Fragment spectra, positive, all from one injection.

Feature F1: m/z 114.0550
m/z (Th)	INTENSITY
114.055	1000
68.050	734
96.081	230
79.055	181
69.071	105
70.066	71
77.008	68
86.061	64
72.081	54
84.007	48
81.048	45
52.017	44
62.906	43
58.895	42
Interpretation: Likely formula C5H7NO2 ([M+H]+, ion C5H8NO2+). The spectrum may be mixed. Elutes at 436 s. Collision energy 35.
Ranked candidates: 25% 1-Pyrroline-5-carboxylic acid, O=C(O)C1CCC=N1 as [M+H]+; 10% 4-hydroxyproline, O=C(O)C1CC(O)CN1 as [M+H-H2O]+; 6% Propargylglycine, C#CCC(N)C(=O)O as [M+H]+; 59% not listed
Peaks: m/z 68.050 C4H6N+ (loss of CH2O2); m/z 70.066 C4H8N+ (loss of CO2); m/z 84.007 C3H2NO2+ (loss of C2H6); m/z 86.061 C4H8NO+ (loss of CO); m/z 114.055 precursor

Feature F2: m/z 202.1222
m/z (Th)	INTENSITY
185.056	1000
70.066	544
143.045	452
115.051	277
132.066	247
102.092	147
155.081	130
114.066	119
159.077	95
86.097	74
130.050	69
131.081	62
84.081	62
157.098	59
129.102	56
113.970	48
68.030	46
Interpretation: By mass alone: 102.092 C5H12NO+, 86.097 C5H12N+, 84.081 C5H10N+, 70.066 C4H8N+. Possible markers: 70.066 (proline immonium). The spectrum may be mixed. Elutes at 425 s. Collision energy 35.

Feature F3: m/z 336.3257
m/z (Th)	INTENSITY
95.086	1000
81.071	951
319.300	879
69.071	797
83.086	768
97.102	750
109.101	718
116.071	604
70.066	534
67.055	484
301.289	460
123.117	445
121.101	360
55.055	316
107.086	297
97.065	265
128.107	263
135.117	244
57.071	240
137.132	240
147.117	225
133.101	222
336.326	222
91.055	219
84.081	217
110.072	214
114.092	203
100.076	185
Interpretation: Tentatively the lipid FA 22:2 amide (C22H41NO, [M+H]+). Elutes at 433 s. Collision energy 35.
Peaks: m/z 55.055 C4H7+; m/z 57.071 C4H9+; m/z 67.055 C5H7+; m/z 69.071 C5H9+; m/z 70.066 C4H8N+; m/z 81.071 C6H9+; m/z 83.086 C6H11+; m/z 84.081 C5H10N+; m/z 91.055 C7H7+; m/z 95.086 C7H11+; m/z 97.065 C6H9O+; m/z 97.102 C7H13+; m/z 100.076 C5H10NO+; m/z 107.086 C8H11+; m/z 109.101 C8H13+; m/z 114.092 C6H12NO+; m/z 121.101 C9H13+; m/z 123.117 C9H15+; m/z 128.107 C7H14NO+; m/z 133.101 C10H13+; m/z 135.117 C10H15+; m/z 137.132 C10H17+; m/z 147.117 C11H15+; m/z 301.289 C22H37+ (loss of H2O + NH3); m/z 319.300 C22H39O+ (loss of NH3); m/z 336.326 precursor

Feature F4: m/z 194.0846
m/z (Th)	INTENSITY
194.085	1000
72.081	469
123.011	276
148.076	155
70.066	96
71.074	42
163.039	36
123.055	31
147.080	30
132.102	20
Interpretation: Likely formula C7H17NO4S ([M+H-H2O]+, ion C7H16NO3S+). This scan alone may not settle the call. Elutes at 431 s. Collision energy 35.
Ranked candidates for C7H17NO4S [M+H-H2O]+: 32% 3-[2-hydroxypropyl(methyl)amino]propane-1-sulfonic acid, CC(O)CN(C)CCCS(=O)(=O)O; 68% not listed
Peaks: m/z 70.066 C4H8N+; m/z 72.081 C4H10N+; m/z 123.011 C3H7O3S+ (loss of C4H9N); m/z 132.102 C6H14NO2+ (loss of CH2OS); m/z 194.085 precursor

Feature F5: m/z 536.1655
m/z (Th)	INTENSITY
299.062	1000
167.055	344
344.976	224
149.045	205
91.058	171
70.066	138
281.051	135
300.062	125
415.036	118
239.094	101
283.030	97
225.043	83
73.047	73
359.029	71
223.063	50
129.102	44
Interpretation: By mass alone: 149.045 C5H9O5+, 70.066 C4H8N+. Elutes at 425 s. Collision energy 35.

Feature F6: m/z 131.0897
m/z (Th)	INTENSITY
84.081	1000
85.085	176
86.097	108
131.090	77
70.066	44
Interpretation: Likely formula C6H11NO2 ([M+H]+, ion C6H12NO2+). The selected precursor is its M+1 isotope peak. Elutes at 433 s. Collision energy 35.

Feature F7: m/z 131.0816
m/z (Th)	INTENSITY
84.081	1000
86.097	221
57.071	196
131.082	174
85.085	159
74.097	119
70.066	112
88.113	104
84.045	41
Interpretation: The ion is C5H11N2O2+. The spectrum may be mixed. Elutes at 438 s. Collision energy 35.

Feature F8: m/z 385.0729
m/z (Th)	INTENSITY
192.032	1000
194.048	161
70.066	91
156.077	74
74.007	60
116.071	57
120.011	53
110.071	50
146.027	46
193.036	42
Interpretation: Likely formula C12H20N2O8S2 ([M+H]+, ion C12H21N2O8S2+). This scan alone may not settle the call. Elutes at 436 s. Collision energy 35.
Ranked candidates for C12H20N2O8S2 [M+H]+: 12% CC(O)C(=O)NC(CSSCC(NC(=O)C(C)O)C(=O)O)C(=O)O (in silico); 88% not listed
Peaks: m/z 70.066 C4H8N+; m/z 74.007 C2H4NS+; m/z 116.071 C5H10NO2+; m/z 120.011 C3H6NO2S+; m/z 146.027 C5H8NO2S+; m/z 194.048 C6H12NO4S+

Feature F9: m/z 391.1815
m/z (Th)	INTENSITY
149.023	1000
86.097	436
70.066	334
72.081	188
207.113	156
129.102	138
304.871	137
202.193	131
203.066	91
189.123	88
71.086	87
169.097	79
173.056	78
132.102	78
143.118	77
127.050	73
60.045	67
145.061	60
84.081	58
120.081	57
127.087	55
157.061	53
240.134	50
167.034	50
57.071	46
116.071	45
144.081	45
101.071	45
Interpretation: Likely formula C15H26N4O8 ([M+H]+, ion C15H27N4O8+). The spectrum may be mixed. Elutes at 426 s. Collision energy 35.
Ranked candidates for C15H26N4O8 [M+H]+: 7% CCC(C)C(NC(=O)CNC(=O)C(CC(=O)O)NC(=O)C(N)CO)C(=O)O (in silico); 3% CC(C)CC(NC(=O)CNC(=O)C(CC(=O)O)NC(=O)C(N)CO)C(=O)O (in silico); 90% not listed
Peaks: m/z 57.071 C4H9+; m/z 60.045 C2H6NO+; m/z 70.066 C4H8N+; m/z 71.086 C5H11+; m/z 72.081 C4H10N+; m/z 84.081 C5H10N+; m/z 86.097 C5H12N+; m/z 101.071 C4H9N2O+; m/z 116.071 C5H10NO2+; m/z 120.081 C8H10N+; m/z 127.050 C5H7N2O2+; m/z 127.087 C6H11N2O+; m/z 129.102 C6H13N2O+; m/z 132.102 C6H14NO2+; m/z 143.118 C7H15N2O+; m/z 144.081 C10H10N+; m/z 145.061 C5H9N2O3+; m/z 149.023 C8H5O3+; m/z 157.061 C6H9N2O3+; m/z 167.034 C8H7O4+; m/z 169.097 C8H13N2O2+; m/z 173.056 C6H9N2O4+; m/z 189.123 C8H17N2O3+; m/z 203.066 C7H11N2O5+; m/z 207.113 C11H15N2O2+; m/z 240.134 C11H18N3O3+

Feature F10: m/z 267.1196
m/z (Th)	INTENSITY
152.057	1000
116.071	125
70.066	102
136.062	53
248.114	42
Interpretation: By mass alone: 136.062 C5H6N5+, 116.071 C5H10NO2+, 70.066 C4H8N+. Elutes at 433 s. Collision energy 35.

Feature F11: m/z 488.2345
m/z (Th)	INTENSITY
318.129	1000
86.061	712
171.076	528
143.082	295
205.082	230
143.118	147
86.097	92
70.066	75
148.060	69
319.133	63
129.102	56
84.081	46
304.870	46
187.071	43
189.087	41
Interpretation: Tentatively CC(C)CC(NC(=O)CN)C(=O)N1CC(O)CC1C(=O)NCC(=O)NC(CCC(=O)O)C(=O)O or a related isomer (C20H33N5O9, [M+H]+). Elutes at 426 s. Collision energy 35.
Ranked candidates for C20H33N5O9 [M+H]+: 41% CC(C)CC(NC(=O)CN)C(=O)N1CC(O)CC1C(=O)NCC(=O)NC(CCC(=O)O)C(=O)O; 4% CCC(C)C(NC(=O)CN)C(=O)N1CC(O)CC1C(=O)NCC(=O)NC(CCC(=O)O)C(=O)O (in silico); 55% not listed
Peaks: m/z 70.066 C4H8N+; m/z 84.081 C5H10N+; m/z 86.061 C4H8NO+; m/z 86.097 C5H12N+; m/z 129.102 C6H13N2O+; m/z 143.082 C6H11N2O2+; m/z 143.118 C7H15N2O+; m/z 148.060 C5H10NO4+; m/z 171.076 C7H11N2O3+; m/z 187.071 C7H11N2O4+; m/z 189.087 C7H13N2O4+; m/z 205.082 C7H13N2O5+; m/z 318.129 C12H20N3O7+

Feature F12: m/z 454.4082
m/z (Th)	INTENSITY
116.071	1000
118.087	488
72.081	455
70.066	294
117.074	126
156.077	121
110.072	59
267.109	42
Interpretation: By mass alone: 156.077 C6H10N3O2+, 118.087 C5H12NO2+, 116.071 C5H10NO2+, 110.072 C5H8N3+, 72.081 C4H10N+, 70.066 C4H8N+. Possible markers: 70.066 (proline immonium). Elutes at 431 s. Collision energy 35.

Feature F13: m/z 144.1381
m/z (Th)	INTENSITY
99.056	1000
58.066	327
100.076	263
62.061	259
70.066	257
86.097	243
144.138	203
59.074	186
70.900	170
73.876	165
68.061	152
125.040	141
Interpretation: The ion is C8H18NO+. Elutes at 437 s. Collision energy 35.

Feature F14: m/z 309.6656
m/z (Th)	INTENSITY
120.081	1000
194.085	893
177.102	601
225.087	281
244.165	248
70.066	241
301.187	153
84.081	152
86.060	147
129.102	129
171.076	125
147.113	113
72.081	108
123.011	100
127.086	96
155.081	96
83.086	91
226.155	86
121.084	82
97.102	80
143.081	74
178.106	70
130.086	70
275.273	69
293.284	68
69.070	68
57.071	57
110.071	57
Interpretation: By mass alone: 97.102 C7H13+, 86.060 C4H8NO+, 84.081 C5H10N+, 83.086 C6H11+, 72.081 C4H10N+, 70.066 C4H8N+, 69.070 C5H9+, 57.071 C4H9+. Possible markers: 84.081 (lysine or pipecolate immonium), 70.066 (proline immonium). The spectrum may be mixed. Elutes at 435 s. Collision energy 35.

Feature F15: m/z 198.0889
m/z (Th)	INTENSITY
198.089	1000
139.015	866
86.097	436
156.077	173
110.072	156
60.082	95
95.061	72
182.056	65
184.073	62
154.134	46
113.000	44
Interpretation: The ion is C6H17NO4P+. Elutes at 435 s. Collision energy 35.
Ranked candidates for C6H16NO4P [M+H]+: 30% 2-[hydroxy(methoxy)phosphoryl]oxyethyl-trimethylazanium, COP(=O)([O-])OCC[N+](C)(C)C; 70% not listed
Peaks: m/z 60.082 C3H10N+; m/z 86.097 C5H12N+; m/z 113.000 CH6O4P+ (loss of C5H11N); m/z 139.015 C3H8O4P+ (loss of C3H9N); m/z 184.073 C5H15NO4P+ (loss of CH2); m/z 198.089 precursor

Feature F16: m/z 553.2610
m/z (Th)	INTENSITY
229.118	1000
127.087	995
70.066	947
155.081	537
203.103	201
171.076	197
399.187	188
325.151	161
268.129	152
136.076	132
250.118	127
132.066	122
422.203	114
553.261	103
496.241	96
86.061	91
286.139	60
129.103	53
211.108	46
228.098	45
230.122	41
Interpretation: Tentatively NCC(=O)N1CCCC1C(=O)N1CC(O)CC1C(=O)NCC(=O)N1CCCC1C(=O)N1CC(O)CC1C(=O)O or a related isomer (C24H36N6O9, [M+H]+). Likely class: Carboxylic acids and derivatives. Elutes at 425 s. Collision energy 35.
Ranked candidates for C24H36N6O9 [M+H]+: 37% NCC(=O)N1CCCC1C(=O)N1CC(O)CC1C(=O)NCC(=O)N1CCCC1C(=O)N1CC(O)CC1C(=O)O; 63% not listed
Peaks: m/z 70.066 C4H8N+; m/z 86.061 C4H8NO+; m/z 127.087 C6H11N2O+; m/z 129.103 C6H13N2O+; m/z 132.066 C5H10NO3+; m/z 136.076 C8H10NO+; m/z 155.081 C7H11N2O2+; m/z 171.076 C7H11N2O3+; m/z 203.103 C8H15N2O4+; m/z 211.108 C10H15N2O3+; m/z 228.098 C9H14N3O4+; m/z 229.118 C10H17N2O4+; m/z 268.129 C12H18N3O4+; m/z 399.187 C17H27N4O7+; m/z 422.203 C16H30N4O9+•; m/z 496.241 C22H34N5O8+ (loss of C2H3NO); m/z 553.261 precursor

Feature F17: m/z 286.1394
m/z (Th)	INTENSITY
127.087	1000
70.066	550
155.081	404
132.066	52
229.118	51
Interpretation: Tentatively Glycyl-prolyl-hydroxyproline, NCC(=O)N1CCCC1C(=O)N1CC(O)CC1C(=O)O or a related isomer (C12H19N3O5, [M+H]+). Elutes at 427 s. Collision energy 35.
Ranked candidates for C12H19N3O5 [M+H]+: 70% Glycyl-prolyl-hydroxyproline, NCC(=O)N1CCCC1C(=O)N1CC(O)CC1C(=O)O; 3% Gly-Pro-Hyp, NCC(=O)N1CCCC1C(=O)N1CCC(O)C1C(=O)O; 27% not listed
Peaks: m/z 70.066 C4H8N+; m/z 127.087 C6H11N2O+; m/z 132.066 C5H10NO3+; m/z 155.081 C7H11N2O2+; m/z 229.118 C10H17N2O4+ (loss of C2H3NO)

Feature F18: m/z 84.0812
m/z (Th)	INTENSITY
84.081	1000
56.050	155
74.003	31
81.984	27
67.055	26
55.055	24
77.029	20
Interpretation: Mass differences fit NH3 to 67.055, C2H4 to 56.050. By mass alone: 67.055 C5H7+, 56.050 C3H6N+, 55.055 C4H7+. Elutes at 429 s. Collision energy 35.

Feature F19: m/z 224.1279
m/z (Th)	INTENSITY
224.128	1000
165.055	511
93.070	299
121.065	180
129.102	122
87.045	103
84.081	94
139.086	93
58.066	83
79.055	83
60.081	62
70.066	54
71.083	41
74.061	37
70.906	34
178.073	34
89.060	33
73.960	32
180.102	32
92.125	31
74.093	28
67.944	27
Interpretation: Best ion formula, uncertain: C12H18NO3+. The call may need more than this one scan. Elutes at 434 s. Collision energy 35.
Peaks: m/z 58.066 C3H8N+; m/z 60.081 C3H10N+; m/z 70.066 C4H8N+; m/z 74.061 C3H8NO+; m/z 79.055 C6H7+; m/z 84.081 C5H10N+; m/z 87.045 C4H7O2+; m/z 93.070 C7H9+; m/z 121.065 C8H9O+; m/z 165.055 C9H9O3+ (loss of C3H9N); m/z 180.102 C10H14NO2+ (loss of C2H4O); m/z 224.128 precursor

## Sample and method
Species: Bacteroides fragilis
Instrument: Thermo Q-Exactive HF
Treatment: 13C-labelled inulin tracer
Time: 24 h
Method: HILIC-HRMS
Strain: ATCC 25285
Material: microbial cells
Dataset: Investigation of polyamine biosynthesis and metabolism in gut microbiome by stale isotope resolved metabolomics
